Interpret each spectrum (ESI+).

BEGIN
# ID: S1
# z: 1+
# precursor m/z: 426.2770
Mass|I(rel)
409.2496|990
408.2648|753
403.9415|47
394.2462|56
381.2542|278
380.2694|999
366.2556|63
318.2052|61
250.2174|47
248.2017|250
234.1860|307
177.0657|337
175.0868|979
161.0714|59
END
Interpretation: Composition C25H36N3O3+; not identified further. Estimated probability 1.00. Elutes at 34.9 min.
Peak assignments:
- 161.0714: C9H9N2O+
- 175.0868: C10H11N2O+
- 234.1860: C15H24NO+
- 248.2017: C16H26NO+
- 250.2174: C16H28NO+
- 366.2556: C23H32N3O+ (C2H4O2 lost)
- 409.2496: C25H33N2O3+ (NH3 lost)

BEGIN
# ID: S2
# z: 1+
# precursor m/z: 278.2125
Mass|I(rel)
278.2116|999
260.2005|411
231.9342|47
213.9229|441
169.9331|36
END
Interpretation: Ion formula probably C17H28NO2+. Elutes at 34.9 min.

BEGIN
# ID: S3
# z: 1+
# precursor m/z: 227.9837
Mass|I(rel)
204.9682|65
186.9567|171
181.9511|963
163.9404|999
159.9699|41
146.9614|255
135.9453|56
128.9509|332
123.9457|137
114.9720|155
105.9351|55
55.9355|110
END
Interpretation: Likely inorganic or metal-containing ion. Estimated probability 0.80. Elutes at 34.9 min.

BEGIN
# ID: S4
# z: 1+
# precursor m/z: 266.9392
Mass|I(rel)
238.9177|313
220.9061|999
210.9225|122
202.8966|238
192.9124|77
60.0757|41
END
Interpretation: Likely inorganic or metal-containing ion. Estimated probability 0.80. Elutes at 34.9 min.

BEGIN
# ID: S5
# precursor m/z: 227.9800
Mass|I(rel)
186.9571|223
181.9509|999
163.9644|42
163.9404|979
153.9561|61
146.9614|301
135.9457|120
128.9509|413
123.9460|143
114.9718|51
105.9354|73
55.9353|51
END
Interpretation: Likely inorganic or metal-containing ion. Estimated probability 0.80. Elutes at 35.0 min.

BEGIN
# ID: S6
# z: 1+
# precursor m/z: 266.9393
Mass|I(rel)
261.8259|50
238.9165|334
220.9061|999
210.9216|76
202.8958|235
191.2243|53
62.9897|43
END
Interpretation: Likely inorganic or metal-containing ion. Estimated probability 0.80. Elutes at 35.0 min.

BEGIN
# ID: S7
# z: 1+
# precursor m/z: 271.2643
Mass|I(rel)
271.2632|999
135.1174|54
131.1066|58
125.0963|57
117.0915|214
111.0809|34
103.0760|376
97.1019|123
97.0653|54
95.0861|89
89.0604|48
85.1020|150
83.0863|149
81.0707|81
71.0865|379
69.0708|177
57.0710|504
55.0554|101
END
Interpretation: Low-mass fragments fit 117.0915 C6H13O2+, 103.0760 C5H11O2+, 97.1019 C7H13+, 89.0604 C4H9O2+, 85.1020 C6H13+, 83.0863 C6H11+, 71.0865 C5H11+, 69.0708 C5H9+. Elutes at 35.0 min.

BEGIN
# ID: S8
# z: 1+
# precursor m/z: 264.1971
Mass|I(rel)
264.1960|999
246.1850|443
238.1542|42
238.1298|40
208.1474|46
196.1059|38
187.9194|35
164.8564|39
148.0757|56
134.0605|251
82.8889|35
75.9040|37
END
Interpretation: Composition C16H26NO2+; not identified further. This scan alone may not settle the call. Elutes at 35.0 min.

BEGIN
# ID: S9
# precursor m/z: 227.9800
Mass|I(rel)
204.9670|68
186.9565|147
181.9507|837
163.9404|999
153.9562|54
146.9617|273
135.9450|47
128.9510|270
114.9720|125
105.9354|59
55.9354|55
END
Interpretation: Likely inorganic or metal-containing ion. Estimated probability 0.80. Elutes at 35.0 min.

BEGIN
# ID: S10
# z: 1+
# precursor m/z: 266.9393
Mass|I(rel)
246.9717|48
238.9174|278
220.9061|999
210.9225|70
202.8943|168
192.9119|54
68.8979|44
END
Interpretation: Likely inorganic or metal-containing ion. Estimated probability 0.80. Elutes at 35.0 min.

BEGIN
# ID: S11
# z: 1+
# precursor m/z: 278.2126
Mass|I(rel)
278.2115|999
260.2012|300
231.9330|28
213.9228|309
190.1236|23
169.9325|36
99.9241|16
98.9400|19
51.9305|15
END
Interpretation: Ion formula probably C17H28NO2+. Elutes at 35.0 min.

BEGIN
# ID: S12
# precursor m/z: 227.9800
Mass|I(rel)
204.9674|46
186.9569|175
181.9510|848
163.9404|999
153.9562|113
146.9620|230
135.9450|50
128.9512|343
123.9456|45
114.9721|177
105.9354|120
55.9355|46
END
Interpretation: Likely inorganic or metal-containing ion. Estimated probability 0.80. Elutes at 35.0 min.

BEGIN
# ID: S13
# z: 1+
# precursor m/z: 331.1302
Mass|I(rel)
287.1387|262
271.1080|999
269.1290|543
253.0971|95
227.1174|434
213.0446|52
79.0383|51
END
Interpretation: C17H19N2O5+; most likely C17H18N2O5 as [M+H]+. No structure assigned. Elutes at 35.0 min.

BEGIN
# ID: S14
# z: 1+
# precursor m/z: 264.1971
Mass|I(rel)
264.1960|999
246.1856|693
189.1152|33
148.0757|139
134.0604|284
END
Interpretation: C16H26NO2+; most likely C16H25NO2 as [M+H]+. No structure assigned. Elutes at 35.0 min.

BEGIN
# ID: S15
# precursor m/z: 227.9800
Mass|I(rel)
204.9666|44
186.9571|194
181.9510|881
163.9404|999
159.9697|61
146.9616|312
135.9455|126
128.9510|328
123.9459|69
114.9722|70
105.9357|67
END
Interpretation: Likely inorganic or metal-containing ion. Estimated probability 0.80. Elutes at 35.0 min.

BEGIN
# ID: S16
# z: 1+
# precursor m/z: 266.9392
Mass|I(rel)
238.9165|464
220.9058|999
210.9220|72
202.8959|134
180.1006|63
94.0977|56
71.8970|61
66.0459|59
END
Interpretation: Likely inorganic or metal-containing ion. Estimated probability 0.80. Elutes at 35.0 min.

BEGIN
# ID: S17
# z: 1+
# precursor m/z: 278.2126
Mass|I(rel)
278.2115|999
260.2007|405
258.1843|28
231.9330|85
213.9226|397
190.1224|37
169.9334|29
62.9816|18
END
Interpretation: Ion formula probably C17H28NO2+. Elutes at 35.1 min.

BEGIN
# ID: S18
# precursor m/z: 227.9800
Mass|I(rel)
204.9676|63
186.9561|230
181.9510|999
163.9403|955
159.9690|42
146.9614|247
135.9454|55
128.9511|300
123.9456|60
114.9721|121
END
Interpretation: Likely inorganic or metal-containing ion. Estimated probability 0.80. Elutes at 35.1 min.

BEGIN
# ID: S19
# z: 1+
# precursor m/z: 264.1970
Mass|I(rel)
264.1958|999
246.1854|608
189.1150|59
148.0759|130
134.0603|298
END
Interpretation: Composition C16H26NO2+; not identified further. This scan alone may not settle the call. Elutes at 35.1 min.

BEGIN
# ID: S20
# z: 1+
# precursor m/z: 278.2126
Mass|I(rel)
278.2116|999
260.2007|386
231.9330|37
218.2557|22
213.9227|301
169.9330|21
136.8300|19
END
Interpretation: Ion formula probably C17H28NO2+. Elutes at 35.1 min.

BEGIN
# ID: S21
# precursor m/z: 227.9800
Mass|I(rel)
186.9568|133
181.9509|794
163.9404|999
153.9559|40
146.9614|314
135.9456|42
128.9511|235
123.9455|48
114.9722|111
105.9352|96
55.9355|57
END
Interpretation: Likely inorganic or metal-containing ion. Estimated probability 0.80. Elutes at 35.1 min.

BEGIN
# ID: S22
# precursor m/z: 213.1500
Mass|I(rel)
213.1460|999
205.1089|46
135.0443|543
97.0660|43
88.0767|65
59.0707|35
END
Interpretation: Low-mass fragments fit 97.0660 C6H9O+. Elutes at 35.1 min.

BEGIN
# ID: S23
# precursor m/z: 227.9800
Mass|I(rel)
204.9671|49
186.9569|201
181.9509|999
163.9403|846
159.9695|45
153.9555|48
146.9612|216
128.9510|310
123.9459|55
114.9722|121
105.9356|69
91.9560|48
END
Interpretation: Likely inorganic or metal-containing ion. Estimated probability 0.80. Elutes at 35.1 min.

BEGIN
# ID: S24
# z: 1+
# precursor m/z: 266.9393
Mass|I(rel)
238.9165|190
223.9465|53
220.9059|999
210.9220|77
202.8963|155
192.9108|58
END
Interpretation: Likely inorganic or metal-containing ion. Estimated probability 0.80. Elutes at 35.1 min.

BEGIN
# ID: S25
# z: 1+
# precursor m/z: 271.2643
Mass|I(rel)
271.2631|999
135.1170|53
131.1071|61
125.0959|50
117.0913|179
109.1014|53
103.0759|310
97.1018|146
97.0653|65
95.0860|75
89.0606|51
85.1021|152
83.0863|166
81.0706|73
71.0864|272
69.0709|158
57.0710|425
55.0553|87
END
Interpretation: Low-mass fragments fit 103.0759 C5H11O2+, 97.1018 C7H13+, 89.0606 C4H9O2+, 85.1021 C6H13+, 83.0863 C6H11+, 71.0864 C5H11+, 69.0709 C5H9+. Elutes at 35.1 min.

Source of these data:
Organism: Streptomyces coelicolor
Instrument: Diones UltiMate 3000
Preparation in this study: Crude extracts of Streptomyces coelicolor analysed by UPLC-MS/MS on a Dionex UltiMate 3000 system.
Study: Streptomyces data August 2019
Tags: Streptomyces
Repository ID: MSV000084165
